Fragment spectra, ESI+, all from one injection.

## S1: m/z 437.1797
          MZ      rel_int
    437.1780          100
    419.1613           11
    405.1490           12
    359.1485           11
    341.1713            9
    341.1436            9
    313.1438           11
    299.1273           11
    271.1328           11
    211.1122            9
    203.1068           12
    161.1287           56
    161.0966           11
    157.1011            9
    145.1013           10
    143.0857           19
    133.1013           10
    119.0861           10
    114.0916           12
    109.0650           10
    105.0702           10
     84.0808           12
Small ions: 161.1287 C7H17N2O2+, 157.1011 C12H13+, 143.0857 C11H11+, 133.1013 C10H13+, 119.0861 C9H11+, 114.0916 C6H12NO+, 109.0650 C7H9O+, 105.0702 C8H9+, 84.0808 C5H10N+. Commonly read as 84.0808 (lysine or pipecolate immonium), though other structures fit. No confident formula. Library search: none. Elutes at 7.2 min.

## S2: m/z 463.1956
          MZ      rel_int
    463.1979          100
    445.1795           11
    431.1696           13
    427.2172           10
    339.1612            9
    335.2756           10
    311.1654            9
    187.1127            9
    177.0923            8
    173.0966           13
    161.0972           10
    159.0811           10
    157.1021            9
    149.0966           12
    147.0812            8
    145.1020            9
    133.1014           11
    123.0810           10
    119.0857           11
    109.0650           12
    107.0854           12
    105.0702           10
Ion formula probably C24H31O9+. This scan alone may not settle the call. Elutes at 7.2 min.
Peaks:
  105.0702 C8H9+
  107.0854 C8H11+
  109.0650 C7H9O+
  119.0857 C9H11+
  123.0810 C8H11O+
  133.1014 C10H13+
  147.0812 C10H11O+
  149.0966 C10H13O+
  157.1021 C12H13+
  159.0811 C11H11O+
  161.0972 C11H13O+
  173.0966 C12H13O+
  187.1127 C13H15O+
  311.1654 C20H23O3+
  431.1696 C23H27O8+ (CH4O lost)
  463.1979 C24H31O9+ (precursor)

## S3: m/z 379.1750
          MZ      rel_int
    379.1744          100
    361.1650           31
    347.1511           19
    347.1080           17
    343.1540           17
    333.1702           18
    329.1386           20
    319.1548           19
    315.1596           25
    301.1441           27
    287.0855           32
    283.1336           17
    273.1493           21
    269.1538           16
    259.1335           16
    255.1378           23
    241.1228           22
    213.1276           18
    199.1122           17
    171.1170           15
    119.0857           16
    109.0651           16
C20H27O7+; most likely C20H26O7 as [M+H]+. No structure assigned. Elutes at 7.2 min.
Peaks:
  109.0651 C7H9O+
  119.0857 C9H11+
  171.1170 C13H15+
  199.1122 C14H15O+
  213.1276 C15H17O+
  241.1228 C16H17O2+
  255.1378 C17H19O2+
  259.1335 C16H19O3+
  269.1538 C18H21O2+
  273.1493 C17H21O3+
  283.1336 C18H19O3+ (C2H8O4 lost)
  301.1441 C18H21O4+ (C2H6O3 lost)
  315.1596 C19H23O4+ (CH2O2 + H2O lost)
  319.1548 C18H23O5+ (C2H4O2 lost)
  329.1386 C19H21O5+ (CH6O2 lost)
  333.1702 C19H25O5+ (CH2O2 lost)
  343.1540 C20H23O5+ (2 H2O lost)
  361.1650 C20H25O6+ (H2O lost)
  379.1744 C20H27O7+ (precursor)

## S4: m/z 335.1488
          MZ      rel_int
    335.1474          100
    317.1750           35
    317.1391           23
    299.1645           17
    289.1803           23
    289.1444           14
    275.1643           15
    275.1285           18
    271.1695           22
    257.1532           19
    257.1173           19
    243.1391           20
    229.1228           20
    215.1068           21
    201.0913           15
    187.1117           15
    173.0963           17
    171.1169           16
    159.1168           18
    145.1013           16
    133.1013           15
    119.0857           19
Ion formula C18H23O6+; adduct and structure open. Elutes at 7.3 min.
Peaks:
  119.0857 C9H11+
  133.1013 C10H13+
  159.1168 C12H15+
  171.1169 C13H15+
  173.0963 C12H13O+
  187.1117 C13H15O+
  201.0913 C13H13O2+
  215.1068 C14H15O2+
  229.1228 C15H17O2+
  243.1391 C16H19O2+ (C2H4O4 lost)
  257.1173 C16H17O3+ (C2H6O3 lost)
  257.1532 C17H21O2+ (CH2O4 lost)
  275.1285 C16H19O4+ (C2H4O2 lost)
  289.1444 C17H21O4+ (CH2O2 lost)
  317.1391 C18H21O5+ (H2O lost)
  335.1474 C18H23O6+ (precursor)

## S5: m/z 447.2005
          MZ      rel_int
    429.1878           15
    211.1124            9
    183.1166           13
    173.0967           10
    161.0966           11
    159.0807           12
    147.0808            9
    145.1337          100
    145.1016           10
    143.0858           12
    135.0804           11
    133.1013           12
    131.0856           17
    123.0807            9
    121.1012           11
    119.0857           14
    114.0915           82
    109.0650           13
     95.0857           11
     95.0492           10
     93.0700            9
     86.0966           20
Small ions: 145.1337 C7H17N2O+, 143.0858 C11H11+, 135.0804 C9H11O+, 133.1013 C10H13+, 131.0856 C10H11+, 123.0807 C8H11O+, 121.1012 C9H13+, 119.0857 C9H11+, 114.0915 C6H12NO+, 109.0650 C7H9O+, 95.0857 C7H11+, 95.0492 C6H7O+, 93.0700 C7H9+, 86.0966 C5H12N+. Commonly read as 86.0966 (leucine or isoleucine immonium), though other structures fit. Candidate ion formulas, none certain: C20H27N6O6+ (score 0.10, explains 100%). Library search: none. Elutes at 7.3 min.

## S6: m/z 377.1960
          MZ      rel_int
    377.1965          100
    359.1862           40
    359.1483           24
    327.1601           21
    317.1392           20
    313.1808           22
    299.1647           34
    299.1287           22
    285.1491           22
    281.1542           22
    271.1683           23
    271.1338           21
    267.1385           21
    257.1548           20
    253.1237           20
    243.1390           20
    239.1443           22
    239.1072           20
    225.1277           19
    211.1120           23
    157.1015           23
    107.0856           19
C21H29O6+; most likely C21H28O6 as [M+H]+. No structure assigned. Elutes at 7.3 min.
Peaks:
  107.0856 C8H11+
  157.1015 C12H13+
  211.1120 C15H15O+
  225.1277 C16H17O+
  239.1443 C17H19O+
  243.1390 C16H19O2+
  257.1548 C17H21O2+
  267.1385 C18H19O2+
  271.1338 C17H19O3+
  281.1542 C19H21O2+ (C2H8O4 lost)
  285.1491 C18H21O3+ (C3H8O3 lost)
  299.1287 C18H19O4+ (C3H10O2 lost)
  299.1647 C19H23O3+ (C2H6O3 lost)
  313.1808 C20H25O3+ (CH2O2 + H2O lost)
  317.1392 C18H21O5+ (C3H8O lost)
  327.1601 C20H23O4+ (CH6O2 lost)
  359.1862 C21H27O5+ (H2O lost)
  377.1965 C21H29O6+ (precursor)

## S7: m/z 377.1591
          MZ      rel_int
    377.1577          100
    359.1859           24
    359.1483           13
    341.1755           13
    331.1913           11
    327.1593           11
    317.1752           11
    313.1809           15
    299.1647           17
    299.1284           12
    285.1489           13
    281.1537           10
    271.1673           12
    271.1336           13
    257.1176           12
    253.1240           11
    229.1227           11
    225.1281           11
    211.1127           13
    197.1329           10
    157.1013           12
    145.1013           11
Ion formula C20H25O7+; adduct and structure open. Elutes at 7.3 min.
Peaks:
  157.1013 C12H13+
  197.1329 C15H17+
  211.1127 C15H15O+
  225.1281 C16H17O+
  229.1227 C15H17O2+
  257.1176 C16H17O3+
  271.1336 C17H19O3+
  281.1537 C19H21O2+ (CH4O5 lost)
  285.1489 C18H21O3+ (C2H4O4 lost)
  299.1284 C18H19O4+ (C2H6O3 lost)
  299.1647 C19H23O3+ (CH2O4 lost)
  359.1483 C20H23O6+ (H2O lost)
  377.1577 C20H25O7+ (precursor)

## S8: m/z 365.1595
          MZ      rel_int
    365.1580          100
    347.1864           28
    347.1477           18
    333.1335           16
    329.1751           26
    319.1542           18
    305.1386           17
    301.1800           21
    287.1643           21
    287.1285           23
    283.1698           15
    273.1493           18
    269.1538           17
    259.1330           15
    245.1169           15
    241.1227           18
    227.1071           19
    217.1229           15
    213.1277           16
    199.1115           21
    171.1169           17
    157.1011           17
C19H25O7+; most likely C19H24O7 as [M+H]+. No structure assigned. Elutes at 7.3 min.
Peaks:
  157.1011 C12H13+
  171.1169 C13H15+
  199.1115 C14H15O+
  213.1277 C15H17O+
  217.1229 C14H17O2+
  227.1071 C15H15O2+
  241.1227 C16H17O2+
  245.1169 C15H17O3+
  259.1330 C16H19O3+
  269.1538 C18H21O2+ (CH4O5 lost)
  273.1493 C17H21O3+ (C2H4O4 lost)
  287.1285 C17H19O4+ (C2H6O3 lost)
  287.1643 C18H23O3+ (CH2O4 lost)
  305.1386 C17H21O5+ (C2H4O2 lost)
  319.1542 C18H23O5+ (CH2O2 lost)
  333.1335 C18H21O6+ (CH4O lost)
  365.1580 C19H25O7+ (precursor)

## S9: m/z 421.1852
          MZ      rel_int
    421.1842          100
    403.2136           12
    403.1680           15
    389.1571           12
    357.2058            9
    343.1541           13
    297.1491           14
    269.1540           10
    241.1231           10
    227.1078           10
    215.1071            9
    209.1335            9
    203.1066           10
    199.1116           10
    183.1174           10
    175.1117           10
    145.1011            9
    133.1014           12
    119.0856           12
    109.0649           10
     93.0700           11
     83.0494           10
C22H29O8+; most likely C22H28O8 as [M+H]+. No structure assigned. This scan alone may not settle the call. Elutes at 7.4 min.
Peaks:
  83.0494 C5H7O+
  93.0700 C7H9+
  109.0649 C7H9O+
  119.0856 C9H11+
  133.1014 C10H13+
  175.1117 C12H15O+
  183.1174 C14H15+
  199.1116 C14H15O+
  203.1066 C13H15O2+
  209.1335 C16H17+
  215.1071 C14H15O2+
  227.1078 C15H15O2+
  241.1231 C16H17O2+
  269.1540 C18H21O2+
  297.1491 C19H21O3+
  343.1541 C20H23O5+ (C2H6O3 lost)
  421.1842 C22H29O8+ (precursor)

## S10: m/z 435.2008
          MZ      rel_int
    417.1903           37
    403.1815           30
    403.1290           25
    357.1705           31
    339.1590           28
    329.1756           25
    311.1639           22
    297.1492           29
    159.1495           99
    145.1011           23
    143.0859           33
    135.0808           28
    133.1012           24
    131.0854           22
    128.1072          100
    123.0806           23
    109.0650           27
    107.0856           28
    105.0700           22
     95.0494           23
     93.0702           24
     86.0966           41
Neutral losses: H2O to 417.1903. Small ions: 159.1495 C8H19N2O+, 143.0859 C11H11+, 135.0808 C9H11O+, 133.1012 C10H13+, 131.0854 C10H11+, 128.1072 C7H14NO+, 123.0806 C8H11O+, 109.0650 C7H9O+, 107.0856 C8H11+, 105.0700 C8H9+, 95.0494 C6H7O+, 93.0702 C7H9+, 86.0966 C5H12N+. Commonly read as 86.0966 (leucine or isoleucine immonium), though other structures fit. Candidate ion formulas, none certain: C22H28N4NaO4+ (score 0.15, explains 91%). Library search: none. Elutes at 7.4 min.

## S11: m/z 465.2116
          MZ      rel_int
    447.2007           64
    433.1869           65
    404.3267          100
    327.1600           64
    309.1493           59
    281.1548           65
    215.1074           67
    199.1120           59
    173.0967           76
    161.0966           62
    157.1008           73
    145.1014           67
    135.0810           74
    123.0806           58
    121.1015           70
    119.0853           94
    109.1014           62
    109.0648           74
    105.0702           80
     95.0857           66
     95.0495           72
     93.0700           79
Ion formula probably C24H33O9+. Elutes at 7.4 min.
Peaks:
  93.0700 C7H9+
  95.0495 C6H7O+
  95.0857 C7H11+
  105.0702 C8H9+
  109.0648 C7H9O+
  109.1014 C8H13+
  119.0853 C9H11+
  121.1015 C9H13+
  123.0806 C8H11O+
  135.0810 C9H11O+
  157.1008 C12H13+
  161.0966 C11H13O+
  173.0967 C12H13O+
  199.1120 C14H15O+
  215.1074 C14H15O2+
  281.1548 C19H21O2+
  327.1600 C20H23O4+
  433.1869 C23H29O8+ (CH4O lost)
  447.2007 C24H31O8+ (H2O lost)

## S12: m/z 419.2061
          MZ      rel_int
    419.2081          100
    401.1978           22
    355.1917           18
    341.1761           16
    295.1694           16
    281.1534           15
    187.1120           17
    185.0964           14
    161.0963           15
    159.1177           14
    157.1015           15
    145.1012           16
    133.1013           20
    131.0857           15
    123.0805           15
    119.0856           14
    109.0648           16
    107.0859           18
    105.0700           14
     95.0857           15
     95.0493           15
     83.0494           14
Ion formula C23H31O7+; adduct and structure open. Elutes at 7.6 min.
Peaks:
  83.0494 C5H7O+
  95.0493 C6H7O+
  95.0857 C7H11+
  105.0700 C8H9+
  107.0859 C8H11+
  109.0648 C7H9O+
  119.0856 C9H11+
  123.0805 C8H11O+
  131.0857 C10H11+
  133.1013 C10H13+
  157.1015 C12H13+
  159.1177 C12H15+
  161.0963 C11H13O+
  185.0964 C13H13O+
  187.1120 C13H15O+
  281.1534 C19H21O2+
  295.1694 C20H23O2+
  341.1761 C21H25O4+ (C2H6O3 lost)
  355.1917 C22H27O4+ (CH2O2 + H2O lost)
  419.2081 C23H31O7+ (precursor)

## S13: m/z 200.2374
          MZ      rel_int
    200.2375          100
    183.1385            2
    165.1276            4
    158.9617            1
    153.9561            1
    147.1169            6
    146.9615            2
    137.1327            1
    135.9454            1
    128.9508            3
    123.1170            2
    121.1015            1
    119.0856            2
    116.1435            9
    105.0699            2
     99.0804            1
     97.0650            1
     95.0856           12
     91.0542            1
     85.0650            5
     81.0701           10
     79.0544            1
Ion formula probably C13H30N+. Elutes at 7.7 min.

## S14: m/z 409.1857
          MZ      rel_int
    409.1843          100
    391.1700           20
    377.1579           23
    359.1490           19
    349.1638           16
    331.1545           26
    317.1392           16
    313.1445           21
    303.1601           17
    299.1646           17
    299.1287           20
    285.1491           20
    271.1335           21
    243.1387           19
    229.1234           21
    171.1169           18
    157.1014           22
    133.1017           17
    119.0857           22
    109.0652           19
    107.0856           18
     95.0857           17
C21H29O8+; most likely C21H28O8 as [M+H]+. No structure assigned. Elutes at 7.7 min.
Peaks:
  95.0857 C7H11+
  107.0856 C8H11+
  109.0652 C7H9O+
  119.0857 C9H11+
  133.1017 C10H13+
  157.1014 C12H13+
  171.1169 C13H15+
  229.1234 C15H17O2+
  243.1387 C16H19O2+
  271.1335 C17H19O3+
  285.1491 C18H21O3+
  299.1287 C18H19O4+
  299.1646 C19H23O3+
  303.1601 C18H23O4+
  313.1445 C19H21O4+ (C2H8O4 lost)
  317.1392 C18H21O5+ (C3H8O3 lost)
  331.1545 C19H23O5+ (C2H6O3 lost)
  349.1638 C19H25O6+ (C2H4O2 lost)
  359.1490 C20H23O6+ (CH6O2 lost)
  409.1843 C21H29O8+ (precursor)

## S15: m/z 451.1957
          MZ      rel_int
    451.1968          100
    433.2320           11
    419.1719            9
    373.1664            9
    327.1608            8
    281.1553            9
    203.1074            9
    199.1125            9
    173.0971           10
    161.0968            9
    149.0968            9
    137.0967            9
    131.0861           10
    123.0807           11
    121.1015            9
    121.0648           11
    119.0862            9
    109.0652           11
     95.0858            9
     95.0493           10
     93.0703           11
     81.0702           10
Ion formula C23H31O9+; adduct and structure open. This scan alone may not settle the call. Elutes at 7.7 min.
Peaks:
  81.0702 C6H9+
  93.0703 C7H9+
  95.0493 C6H7O+
  95.0858 C7H11+
  109.0652 C7H9O+
  119.0862 C9H11+
  121.0648 C8H9O+
  121.1015 C9H13+
  123.0807 C8H11O+
  131.0861 C10H11+
  137.0967 C9H13O+
  149.0968 C10H13O+
  161.0968 C11H13O+
  173.0971 C12H13O+
  199.1125 C14H15O+
  203.1074 C13H15O2+
  419.1719 C22H27O8+ (CH4O lost)
  451.1968 C23H31O9+ (precursor)

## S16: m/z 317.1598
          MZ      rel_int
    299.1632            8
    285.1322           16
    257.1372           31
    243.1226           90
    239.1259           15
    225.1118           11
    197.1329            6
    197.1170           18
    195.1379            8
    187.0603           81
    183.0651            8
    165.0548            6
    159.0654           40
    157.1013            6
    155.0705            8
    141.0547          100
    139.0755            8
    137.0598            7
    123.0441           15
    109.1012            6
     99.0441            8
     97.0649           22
C15H25O7+; most likely C15H24O7 as [M+H]+. No structure assigned. Elutes at 7.7 min.
Peaks:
  97.0649 C6H9O+
  99.0441 C5H7O2+
  109.1012 C8H13+
  123.0441 C7H7O2+
  137.0598 C8H9O2+
  139.0755 C8H11O2+
  141.0547 C7H9O3+
  155.0705 C8H11O3+
  157.1013 C12H13+
  159.0654 C7H11O4+
  165.0548 C9H9O3+
  183.0651 C9H11O4+
  187.0603 C8H11O5+
  195.1379 C12H19O2+
  197.1170 C11H17O3+
  225.1118 C12H17O4+ (C3H8O3 lost)
  243.1226 C12H19O5+ (C3H6O2 lost)

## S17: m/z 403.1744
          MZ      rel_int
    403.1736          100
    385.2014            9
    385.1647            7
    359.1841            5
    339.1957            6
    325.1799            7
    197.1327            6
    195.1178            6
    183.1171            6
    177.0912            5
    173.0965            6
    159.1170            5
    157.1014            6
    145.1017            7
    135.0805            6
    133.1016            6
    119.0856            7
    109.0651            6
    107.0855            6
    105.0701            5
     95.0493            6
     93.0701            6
Ion formula probably C22H27O7+. This scan alone may not settle the call. Elutes at 7.8 min.
Peaks:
  93.0701 C7H9+
  95.0493 C6H7O+
  105.0701 C8H9+
  107.0855 C8H11+
  109.0651 C7H9O+
  119.0856 C9H11+
  133.1016 C10H13+
  135.0805 C9H11O+
  157.1014 C12H13+
  159.1170 C12H15+
  173.0965 C12H13O+
  177.0912 C11H13O2+
  183.1171 C14H15+
  195.1178 C15H15+
  197.1327 C15H17+
  325.1799 C21H25O3+ (CH2O4 lost)
  385.1647 C22H25O6+ (H2O lost)
  403.1736 C22H27O7+ (precursor)

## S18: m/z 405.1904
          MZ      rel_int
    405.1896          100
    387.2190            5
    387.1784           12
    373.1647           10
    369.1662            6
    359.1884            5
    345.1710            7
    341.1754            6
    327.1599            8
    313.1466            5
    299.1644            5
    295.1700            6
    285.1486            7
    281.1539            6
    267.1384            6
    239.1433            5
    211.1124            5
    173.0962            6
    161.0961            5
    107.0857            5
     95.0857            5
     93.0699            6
Ion formula probably C22H29O7+. Elutes at 7.8 min.
Peaks:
  93.0699 C7H9+
  95.0857 C7H11+
  107.0857 C8H11+
  161.0961 C11H13O+
  173.0962 C12H13O+
  211.1124 C15H15O+
  239.1433 C17H19O+
  267.1384 C18H19O2+
  281.1539 C19H21O2+
  285.1486 C18H21O3+
  295.1700 C20H23O2+
  299.1644 C19H23O3+
  327.1599 C20H23O4+ (C2H6O3 lost)
  341.1754 C21H25O4+ (CH2O2 + H2O lost)
  345.1710 C20H25O5+ (C2H4O2 lost)
  373.1647 C21H25O6+ (CH4O lost)
  405.1896 C22H29O7+ (precursor)

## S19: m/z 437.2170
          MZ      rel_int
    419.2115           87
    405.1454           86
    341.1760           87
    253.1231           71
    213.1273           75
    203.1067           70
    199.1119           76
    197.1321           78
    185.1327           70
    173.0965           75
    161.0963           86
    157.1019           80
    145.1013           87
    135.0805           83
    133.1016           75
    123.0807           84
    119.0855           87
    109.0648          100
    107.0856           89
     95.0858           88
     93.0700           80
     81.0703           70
Ion formula probably C23H33O8+. Elutes at 7.9 min.
Peaks:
  81.0703 C6H9+
  93.0700 C7H9+
  95.0858 C7H11+
  107.0856 C8H11+
  109.0648 C7H9O+
  119.0855 C9H11+
  123.0807 C8H11O+
  133.1016 C10H13+
  135.0805 C9H11O+
  157.1019 C12H13+
  161.0963 C11H13O+
  173.0965 C12H13O+
  185.1327 C14H17+
  197.1321 C15H17+
  199.1119 C14H15O+
  203.1067 C13H15O2+
  213.1273 C15H17O+
  341.1760 C21H25O4+ (C2H8O4 lost)

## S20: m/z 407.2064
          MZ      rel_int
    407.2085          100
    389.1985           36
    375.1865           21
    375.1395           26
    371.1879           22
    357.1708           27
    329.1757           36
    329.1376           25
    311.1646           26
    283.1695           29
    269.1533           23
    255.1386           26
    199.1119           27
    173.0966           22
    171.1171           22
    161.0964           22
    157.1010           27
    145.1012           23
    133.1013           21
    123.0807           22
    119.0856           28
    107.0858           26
Ion formula probably C22H31O7+. Elutes at 7.9 min.
Peaks:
  107.0858 C8H11+
  119.0856 C9H11+
  123.0807 C8H11O+
  133.1013 C10H13+
  157.1010 C12H13+
  161.0964 C11H13O+
  171.1171 C13H15+
  173.0966 C12H13O+
  199.1119 C14H15O+
  255.1386 C17H19O2+
  269.1533 C18H21O2+
  283.1695 C19H23O2+
  311.1646 C20H23O3+ (C2H8O4 lost)
  329.1376 C19H21O5+ (C3H10O2 lost)
  329.1757 C20H25O4+ (C2H6O3 lost)
  357.1708 C21H25O5+ (CH6O2 lost)
  407.2085 C22H31O7+ (precursor)

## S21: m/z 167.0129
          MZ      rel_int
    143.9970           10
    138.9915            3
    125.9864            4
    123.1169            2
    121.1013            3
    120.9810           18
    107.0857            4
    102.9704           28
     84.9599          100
Likely inorganic or metal-containing ion. Elutes at 7.9 min.

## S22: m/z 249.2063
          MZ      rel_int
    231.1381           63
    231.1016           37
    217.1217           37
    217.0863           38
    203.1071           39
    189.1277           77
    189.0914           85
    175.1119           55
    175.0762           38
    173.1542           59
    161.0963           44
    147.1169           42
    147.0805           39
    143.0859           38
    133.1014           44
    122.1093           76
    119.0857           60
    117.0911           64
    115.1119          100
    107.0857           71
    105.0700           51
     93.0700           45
Ion formula probably C13H29O4+. This scan alone may not settle the call. Elutes at 8.1 min.

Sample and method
Source given for the study: environmental samples
Instrument: Q Exactive
Preparation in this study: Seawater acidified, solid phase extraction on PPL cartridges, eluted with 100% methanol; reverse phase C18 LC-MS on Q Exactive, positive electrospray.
Setting: Station M
Method: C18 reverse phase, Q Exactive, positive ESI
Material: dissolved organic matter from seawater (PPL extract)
Extract: solid phase extraction (PPL), methanol
Project: Lab ETNP 2017 and 2018
